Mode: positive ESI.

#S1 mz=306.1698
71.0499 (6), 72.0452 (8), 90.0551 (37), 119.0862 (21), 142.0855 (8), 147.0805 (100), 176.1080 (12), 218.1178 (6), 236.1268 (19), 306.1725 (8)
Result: Likely formula C17H23NO4 ([M+H]+, ion C17H24NO4+).
Peak assignments: 71.0499: C4H7O+; 72.0452: C3H6NO+; 90.0551: C3H8NO2+; 119.0862: C9H11+ loss of C8H13NO4; 147.0805: C10H11O+ loss of C7H13NO3; 176.1080: C11H14NO+ loss of C6H10O3; 218.1178: C13H16NO2+ loss of C4H8O2; 306.1725: C17H24NO4+ (precursor)

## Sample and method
Species named by the depositors: Rattus norvegicus
Instrument: Thermo Q Exactive HF-X Orbitrap
This injection: method: positive ion mode, reversed phase HSS T3; material: Rat H9C2 cell line; chromatography: Reversed phase; ACQUITY UPLC HSS T3 (100 x 2.1mm,1.8um)
Project: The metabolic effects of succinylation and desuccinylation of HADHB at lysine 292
